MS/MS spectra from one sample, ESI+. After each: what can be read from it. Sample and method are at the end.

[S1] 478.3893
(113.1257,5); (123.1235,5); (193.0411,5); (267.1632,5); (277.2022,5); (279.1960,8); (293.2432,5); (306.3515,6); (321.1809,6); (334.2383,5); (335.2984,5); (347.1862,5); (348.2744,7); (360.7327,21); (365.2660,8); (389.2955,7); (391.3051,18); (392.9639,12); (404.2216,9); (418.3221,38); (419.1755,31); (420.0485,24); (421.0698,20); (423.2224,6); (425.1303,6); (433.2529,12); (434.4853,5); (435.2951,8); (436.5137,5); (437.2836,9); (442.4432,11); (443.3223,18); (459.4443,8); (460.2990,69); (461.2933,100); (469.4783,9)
Ion formula probably C29H52NO4+. A better scan would help confirm this. Eluted at 1796 s.

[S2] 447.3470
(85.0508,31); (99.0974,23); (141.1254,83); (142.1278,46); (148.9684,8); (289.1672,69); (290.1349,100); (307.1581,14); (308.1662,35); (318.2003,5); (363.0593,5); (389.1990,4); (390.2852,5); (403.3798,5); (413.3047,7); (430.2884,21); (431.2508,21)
Ion formula probably C28H47O4+. A better scan would help confirm this. Much of the strong signal is not assigned to this ion. Eluted at 1825 s.

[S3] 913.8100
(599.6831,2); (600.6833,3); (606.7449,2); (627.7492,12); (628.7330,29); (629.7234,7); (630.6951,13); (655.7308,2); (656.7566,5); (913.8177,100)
Ion formula probably C57H108NaO6+. The selected precursor is its M+2 isotope peak. Eluted at 1765 s.

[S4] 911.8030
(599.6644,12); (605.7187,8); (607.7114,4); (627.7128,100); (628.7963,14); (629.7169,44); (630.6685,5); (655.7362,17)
Ion formula C57H108NaO6+; adduct and structure open. A better scan would help confirm this. Eluted at 1763 s.

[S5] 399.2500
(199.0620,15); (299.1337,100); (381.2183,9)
Ion formula C18H40O7P+; adduct and structure open. A better scan would help confirm this. Much of the strong signal is not assigned to this ion. Eluted at 1786 s.

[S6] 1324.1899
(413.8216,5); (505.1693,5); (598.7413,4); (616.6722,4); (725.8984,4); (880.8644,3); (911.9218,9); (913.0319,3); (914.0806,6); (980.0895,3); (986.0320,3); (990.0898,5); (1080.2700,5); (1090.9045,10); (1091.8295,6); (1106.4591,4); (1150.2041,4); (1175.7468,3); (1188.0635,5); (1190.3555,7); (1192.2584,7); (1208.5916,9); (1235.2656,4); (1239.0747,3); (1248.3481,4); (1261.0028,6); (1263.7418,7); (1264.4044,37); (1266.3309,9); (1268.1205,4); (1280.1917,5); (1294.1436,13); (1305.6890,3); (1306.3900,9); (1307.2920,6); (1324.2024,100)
Ion formula probably C90H156NaO4+. Another ion of the same compound would help confirm this. Eluted at 1766 s.

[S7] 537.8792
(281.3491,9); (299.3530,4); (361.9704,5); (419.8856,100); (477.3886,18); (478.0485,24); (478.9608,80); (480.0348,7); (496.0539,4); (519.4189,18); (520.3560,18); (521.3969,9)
Reads as inorganic or metal-containing ion. A better scan would help confirm this. Eluted at 1809 s.

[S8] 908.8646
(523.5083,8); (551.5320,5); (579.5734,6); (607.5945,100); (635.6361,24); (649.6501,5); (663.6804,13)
Ion formula C57H114NO6+; adduct and structure open. A better scan would help confirm this. Eluted at 1819 s.

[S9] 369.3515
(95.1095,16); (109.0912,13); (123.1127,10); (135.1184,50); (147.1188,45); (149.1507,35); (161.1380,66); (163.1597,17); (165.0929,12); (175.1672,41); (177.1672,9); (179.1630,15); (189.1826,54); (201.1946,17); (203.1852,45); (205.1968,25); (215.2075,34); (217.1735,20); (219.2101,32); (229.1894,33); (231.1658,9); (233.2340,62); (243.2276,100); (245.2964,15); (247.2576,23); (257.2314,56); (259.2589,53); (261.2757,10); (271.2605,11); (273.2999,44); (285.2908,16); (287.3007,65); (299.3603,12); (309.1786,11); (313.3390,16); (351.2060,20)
Ion formula C27H45+; adduct and structure open. A better scan would help confirm this. Much of the strong signal is not assigned to this ion. Eluted at 1820 s.

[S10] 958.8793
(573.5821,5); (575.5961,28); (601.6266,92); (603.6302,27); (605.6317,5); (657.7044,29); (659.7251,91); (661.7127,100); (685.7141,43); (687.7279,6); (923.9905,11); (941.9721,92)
Ion formula probably C61H116NO6+. Eluted at 1768 s.

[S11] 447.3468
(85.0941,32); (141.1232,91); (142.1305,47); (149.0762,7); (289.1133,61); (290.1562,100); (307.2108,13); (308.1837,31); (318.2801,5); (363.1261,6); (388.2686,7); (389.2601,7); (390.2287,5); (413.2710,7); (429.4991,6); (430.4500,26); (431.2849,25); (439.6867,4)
Ion formula probably C28H47O4+. A better scan would help confirm this. Much of the strong signal is not assigned to this ion. Eluted at 1786 s.

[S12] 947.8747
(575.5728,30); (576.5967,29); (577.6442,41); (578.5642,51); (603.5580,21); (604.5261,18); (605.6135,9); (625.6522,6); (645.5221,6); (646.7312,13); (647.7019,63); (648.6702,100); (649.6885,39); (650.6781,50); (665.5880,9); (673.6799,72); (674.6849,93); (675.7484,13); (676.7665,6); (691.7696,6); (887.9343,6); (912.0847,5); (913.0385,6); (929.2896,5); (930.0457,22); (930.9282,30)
Ion formula probably C59H115N2O6+. A better scan would help confirm this. Eluted at 1765 s.

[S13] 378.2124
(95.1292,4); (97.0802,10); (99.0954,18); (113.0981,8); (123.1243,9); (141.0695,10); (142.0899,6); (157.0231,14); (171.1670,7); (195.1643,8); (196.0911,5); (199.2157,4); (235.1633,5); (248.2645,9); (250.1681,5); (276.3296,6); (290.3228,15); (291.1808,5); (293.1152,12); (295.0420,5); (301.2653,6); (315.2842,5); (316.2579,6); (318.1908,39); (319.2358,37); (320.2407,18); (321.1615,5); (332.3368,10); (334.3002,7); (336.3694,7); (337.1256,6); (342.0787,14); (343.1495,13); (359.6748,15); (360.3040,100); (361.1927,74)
Neutral losses: C2H4O2 to 318.1908. Fragments with one fitting formula: 141.0695 C11H9+. Eluted at 1828 s.

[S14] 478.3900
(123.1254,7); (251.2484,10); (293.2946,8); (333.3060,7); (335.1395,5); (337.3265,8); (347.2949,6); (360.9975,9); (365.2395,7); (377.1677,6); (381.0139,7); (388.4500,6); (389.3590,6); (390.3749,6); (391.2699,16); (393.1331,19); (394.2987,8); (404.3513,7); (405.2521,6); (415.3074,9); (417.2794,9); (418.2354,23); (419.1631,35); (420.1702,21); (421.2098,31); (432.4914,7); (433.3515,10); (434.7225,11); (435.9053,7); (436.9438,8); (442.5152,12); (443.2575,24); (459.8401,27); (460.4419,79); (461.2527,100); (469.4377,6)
Ion formula probably C29H52NO4+. A better scan would help confirm this. Eluted at 1838 s.

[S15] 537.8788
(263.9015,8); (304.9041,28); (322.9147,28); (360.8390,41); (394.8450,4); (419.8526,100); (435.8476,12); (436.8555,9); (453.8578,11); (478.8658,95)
Reads as inorganic or metal-containing ion. Eluted at 1782 s.

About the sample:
Species: Homo sapiens
Instrument: LTQ Velos ETD
Study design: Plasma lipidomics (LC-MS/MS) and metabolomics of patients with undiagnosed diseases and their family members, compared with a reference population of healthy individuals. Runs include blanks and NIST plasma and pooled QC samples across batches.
Sample: method: LC-MS/MS lipidomics, positive mode; material: blood plasma; clinical group: undiagnosed disease network participant (proband or relative)
Project: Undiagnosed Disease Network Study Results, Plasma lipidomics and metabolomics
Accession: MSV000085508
